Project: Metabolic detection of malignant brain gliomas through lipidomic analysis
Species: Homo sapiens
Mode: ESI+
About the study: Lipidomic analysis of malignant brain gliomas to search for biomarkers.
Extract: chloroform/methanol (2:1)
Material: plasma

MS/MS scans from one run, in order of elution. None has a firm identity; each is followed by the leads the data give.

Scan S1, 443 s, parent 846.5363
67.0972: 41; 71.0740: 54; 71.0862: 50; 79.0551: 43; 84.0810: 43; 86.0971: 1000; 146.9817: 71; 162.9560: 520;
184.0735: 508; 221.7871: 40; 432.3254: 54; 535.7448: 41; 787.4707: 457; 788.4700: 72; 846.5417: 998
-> Fragments with one fitting formula: 86.0971 C5H12N+, 71.0862 C5H11+. No confident formula. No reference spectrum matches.

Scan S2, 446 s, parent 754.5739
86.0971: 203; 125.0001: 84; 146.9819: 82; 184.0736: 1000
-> Best ion formula, uncertain: C43H81NO7P+.
Assigned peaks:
184.0736 C5H15NO4P+
125.0001 C2H6O4P+
86.0971 C5H12N+

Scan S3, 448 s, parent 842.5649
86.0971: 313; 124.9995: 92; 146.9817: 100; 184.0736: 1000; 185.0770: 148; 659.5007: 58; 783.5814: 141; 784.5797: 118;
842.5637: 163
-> Best ion formula, uncertain: C47H82NNaO8P+.
Assigned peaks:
842.5637 C47H82NNaO8P+ precursor
784.5797 C46H82NaO6P+•
146.9817 C2H5NaO4P+
86.0971 C5H12N+

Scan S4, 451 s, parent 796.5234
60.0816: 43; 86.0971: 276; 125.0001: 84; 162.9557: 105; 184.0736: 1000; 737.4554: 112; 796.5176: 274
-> Tentatively the lipid PC 34:2 (C42H80NO8P, [M+K]+). Another ion of the same compound would help confirm this.
Assigned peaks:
737.4554 C39H71KO8P+ (C3H9N lost)
162.9557 C2H5KO4P+
86.0971 C5H12N+
60.0816 C3H10N+

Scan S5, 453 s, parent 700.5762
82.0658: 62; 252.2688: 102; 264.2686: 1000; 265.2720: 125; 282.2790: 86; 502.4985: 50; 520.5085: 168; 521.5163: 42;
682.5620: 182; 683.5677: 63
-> Tentatively the lipid HexCer 34:1;O2 (C40H77NO8, [M+H]+).
Assigned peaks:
682.5620 C40H76NO7+ (H2O lost)
502.4985 C34H64NO+
264.2686 C18H34N+
252.2688 C17H34N+
82.0658 C5H8N+

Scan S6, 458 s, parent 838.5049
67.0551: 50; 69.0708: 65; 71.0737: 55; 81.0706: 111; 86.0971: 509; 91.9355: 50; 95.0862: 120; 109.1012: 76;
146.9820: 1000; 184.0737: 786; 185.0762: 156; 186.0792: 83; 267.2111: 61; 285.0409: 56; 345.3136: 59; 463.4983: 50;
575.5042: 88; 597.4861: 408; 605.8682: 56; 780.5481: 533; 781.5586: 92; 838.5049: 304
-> Fragments with one fitting formula: 109.1012 C8H13+, 95.0862 C7H11+, 86.0971 C5H12N+, 81.0706 C6H9+, 69.0708 C5H9+, 67.0551 C5H7+. No confident formula. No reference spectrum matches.

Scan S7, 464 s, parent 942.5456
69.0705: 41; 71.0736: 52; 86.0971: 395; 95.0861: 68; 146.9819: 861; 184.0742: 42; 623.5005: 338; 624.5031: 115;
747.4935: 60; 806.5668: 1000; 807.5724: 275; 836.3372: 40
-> Fragments with one fitting formula: 95.0861 C7H11+, 86.0971 C5H12N+. No confident formula. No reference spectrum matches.

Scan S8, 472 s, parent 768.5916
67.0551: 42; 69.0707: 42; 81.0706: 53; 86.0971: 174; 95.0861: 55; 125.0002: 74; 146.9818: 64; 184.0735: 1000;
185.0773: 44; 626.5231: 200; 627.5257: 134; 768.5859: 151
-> Best ion formula, uncertain: C44H83NO7P+.
Assigned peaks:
768.5859 C44H83NO7P+ precursor
627.5257 C40H69NO4+•
184.0735 C5H15NO4P+
125.0002 C2H6O4P+
95.0861 C7H11+
86.0971 C5H12N+
81.0706 C6H9+
69.0707 C5H9+
67.0551 C5H7+

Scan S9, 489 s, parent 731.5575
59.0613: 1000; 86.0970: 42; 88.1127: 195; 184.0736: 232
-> Best ion formula, uncertain: C43H75N2O7+. Another ion of the same compound would help confirm this.
Assigned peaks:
184.0736 C9H12O4+•
88.1127 C5H14N+
86.0970 C5H12N+
59.0613 C2H7N2+

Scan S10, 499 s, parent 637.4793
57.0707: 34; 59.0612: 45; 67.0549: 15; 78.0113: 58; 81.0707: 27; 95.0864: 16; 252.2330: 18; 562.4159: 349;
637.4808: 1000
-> Composition C39H66NaO5+; not identified further. Another ion of the same compound would help confirm this.

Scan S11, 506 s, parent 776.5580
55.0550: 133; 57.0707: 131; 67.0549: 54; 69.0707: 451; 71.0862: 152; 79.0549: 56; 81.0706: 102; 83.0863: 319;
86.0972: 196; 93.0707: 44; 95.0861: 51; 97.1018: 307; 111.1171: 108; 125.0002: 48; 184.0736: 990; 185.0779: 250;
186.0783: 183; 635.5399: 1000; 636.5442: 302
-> Best ion formula, uncertain: C45H79NO7P+.
Assigned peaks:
184.0736 C5H15NO4P+
125.0002 C2H6O4P+
111.1171 C8H15+
97.1018 C7H13+
95.0861 C7H11+
93.0707 C7H9+
86.0972 C5H12N+
83.0863 C6H11+
81.0706 C6H9+
79.0549 C6H7+
71.0862 C5H11+
69.0707 C5H9+
67.0549 C5H7+
57.0707 C4H9+
55.0550 C4H7+

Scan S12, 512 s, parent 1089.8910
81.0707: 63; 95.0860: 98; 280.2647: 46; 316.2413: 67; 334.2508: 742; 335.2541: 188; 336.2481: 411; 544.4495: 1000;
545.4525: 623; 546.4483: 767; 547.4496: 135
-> Fragments with one fitting formula: 95.0860 C7H11+, 81.0707 C6H9+. No confident formula. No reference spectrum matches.

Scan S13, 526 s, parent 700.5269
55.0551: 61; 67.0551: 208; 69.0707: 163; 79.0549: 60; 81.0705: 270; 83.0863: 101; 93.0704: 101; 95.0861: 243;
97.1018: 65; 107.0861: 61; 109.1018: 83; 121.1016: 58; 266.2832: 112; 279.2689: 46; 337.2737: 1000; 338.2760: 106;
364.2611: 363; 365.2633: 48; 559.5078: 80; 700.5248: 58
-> Composition C39H75NO7P+; not identified further.
Assigned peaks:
700.5248 C39H75NO7P+ precursor
364.2611 C22H36O4+•
279.2689 C19H35O+
121.1016 C9H13+
109.1018 C8H13+
107.0861 C8H11+
97.1018 C7H13+
95.0861 C7H11+
93.0704 C7H9+
83.0863 C6H11+
81.0705 C6H9+
79.0549 C6H7+
69.0707 C5H9+
67.0551 C5H7+
55.0551 C4H7+

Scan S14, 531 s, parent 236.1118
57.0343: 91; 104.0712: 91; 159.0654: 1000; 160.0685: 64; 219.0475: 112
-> [M+NH4]+ of C9H14O6; probably triacetin, CC(=O)OCC(COC(C)=O)OC(C)=O or a near isomer.
Candidates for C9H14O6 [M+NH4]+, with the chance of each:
triacetin, CC(=O)OCC(COC(C)=O)OC(C)=O (0.41)
1,1-diacetyloxypropan-2-yl acetate, CC(=O)OC(C)C(OC(C)=O)OC(C)=O (0.04)
not listed (0.55)
Assigned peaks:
159.0654 C7H11O4+ (C2H7NO2 lost)
57.0343 C3H5O+

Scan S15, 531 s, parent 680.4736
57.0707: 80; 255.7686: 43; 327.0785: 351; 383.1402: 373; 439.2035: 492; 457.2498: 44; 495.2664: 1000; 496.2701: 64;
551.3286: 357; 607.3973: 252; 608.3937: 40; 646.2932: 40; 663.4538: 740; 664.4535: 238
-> Fragments with one fitting formula: 57.0707 C4H9+. Tentative formulas, best first: C35H70NO9S+ (score 0.11, explains 66%). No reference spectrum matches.

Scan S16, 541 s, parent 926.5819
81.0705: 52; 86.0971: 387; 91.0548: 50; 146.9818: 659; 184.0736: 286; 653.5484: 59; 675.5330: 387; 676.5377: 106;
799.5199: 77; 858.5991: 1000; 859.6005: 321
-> Fragments with one fitting formula: 86.0971 C5H12N+, 81.0705 C6H9+. No confident formula. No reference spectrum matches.

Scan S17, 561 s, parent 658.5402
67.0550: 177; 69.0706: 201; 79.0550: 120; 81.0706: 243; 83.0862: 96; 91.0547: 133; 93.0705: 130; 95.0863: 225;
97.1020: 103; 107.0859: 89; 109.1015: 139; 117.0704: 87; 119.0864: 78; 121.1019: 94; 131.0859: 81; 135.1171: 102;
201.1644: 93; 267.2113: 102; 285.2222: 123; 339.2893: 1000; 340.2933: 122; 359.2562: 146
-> Composition C41H72NO5+; not identified further. Class: Glycerolipids.
Assigned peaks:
285.2222 C20H29O+
267.2113 C20H27+
201.1644 C15H21+
135.1171 C10H15+
131.0859 C10H11+
121.1019 C9H13+
119.0864 C9H11+
117.0704 C9H9+
109.1015 C8H13+
107.0859 C8H11+
97.1020 C7H13+
95.0863 C7H11+
93.0705 C7H9+
91.0547 C7H7+
83.0862 C6H11+
81.0706 C6H9+
79.0550 C6H7+
69.0706 C5H9+
67.0550 C5H7+

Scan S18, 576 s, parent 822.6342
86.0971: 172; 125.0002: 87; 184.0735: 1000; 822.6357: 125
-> Probably PC O-40:5, C48H88NO7P, as [M+H]+.
Assigned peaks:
822.6357 C48H89NO7P+ precursor
184.0735 C5H15NO4P+
125.0002 C2H6O4P+
86.0971 C5H12N+

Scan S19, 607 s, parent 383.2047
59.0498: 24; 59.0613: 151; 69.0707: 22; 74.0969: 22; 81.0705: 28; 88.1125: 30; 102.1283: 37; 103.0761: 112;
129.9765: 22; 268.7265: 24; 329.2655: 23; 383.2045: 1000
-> Fragments with one fitting formula: 103.0761 C5H11O2+, 102.1283 C6H16N+, 88.1125 C5H14N+, 81.0705 C6H9+, 74.0969 C4H12N+, 69.0707 C5H9+, 59.0613 C2H7N2+, 59.0498 C3H7O+. No confident formula. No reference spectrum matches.

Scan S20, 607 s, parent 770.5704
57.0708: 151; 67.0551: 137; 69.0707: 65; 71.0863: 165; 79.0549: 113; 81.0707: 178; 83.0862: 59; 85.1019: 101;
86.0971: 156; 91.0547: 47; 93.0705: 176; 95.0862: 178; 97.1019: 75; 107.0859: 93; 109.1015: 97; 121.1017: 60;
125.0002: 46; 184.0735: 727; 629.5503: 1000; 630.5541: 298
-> Composition C43H81NO8P+; not identified further. Class: Glycerophospholipids.
Assigned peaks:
184.0735 C5H15NO4P+
125.0002 C2H6O4P+
121.1017 C9H13+
109.1015 C8H13+
107.0859 C8H11+
97.1019 C7H13+
95.0862 C7H11+
93.0705 C7H9+
91.0547 C7H7+
86.0971 C5H12N+
85.1019 C6H13+
83.0862 C6H11+
81.0707 C6H9+
79.0549 C6H7+
71.0863 C5H11+
69.0707 C5H9+
67.0551 C5H7+
57.0708 C4H9+

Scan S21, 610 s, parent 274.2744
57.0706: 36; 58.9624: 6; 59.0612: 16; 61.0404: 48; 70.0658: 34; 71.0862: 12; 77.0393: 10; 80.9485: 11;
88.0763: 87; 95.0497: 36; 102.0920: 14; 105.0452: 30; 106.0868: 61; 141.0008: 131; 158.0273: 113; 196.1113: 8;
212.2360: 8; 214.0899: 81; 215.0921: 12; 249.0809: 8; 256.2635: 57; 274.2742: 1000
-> Composition C16H36NO2+; not identified further.

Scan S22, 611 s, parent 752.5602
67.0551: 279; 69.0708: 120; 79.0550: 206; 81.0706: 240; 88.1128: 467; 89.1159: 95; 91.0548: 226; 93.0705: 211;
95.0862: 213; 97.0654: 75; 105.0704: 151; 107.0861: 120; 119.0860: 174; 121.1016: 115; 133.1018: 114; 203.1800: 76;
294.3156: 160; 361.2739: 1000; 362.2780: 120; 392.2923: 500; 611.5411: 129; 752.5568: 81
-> Probably PE O-38:5, C43H78NO7P, as [M+H]+.
Assigned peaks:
752.5568 C43H79NO7P+ precursor
611.5411 C41H71O3+
392.2923 C24H40O4+•
361.2739 C23H37O3+
294.3156 C20H40N+
203.1800 C15H23+
133.1018 C10H13+
121.1016 C9H13+
119.0860 C9H11+
107.0861 C8H11+
105.0704 C8H9+
97.0654 C6H9O+
95.0862 C7H11+
93.0705 C7H9+
91.0548 C7H7+
88.1128 C5H14N+
81.0706 C6H9+
79.0550 C6H7+
69.0708 C5H9+
67.0551 C5H7+
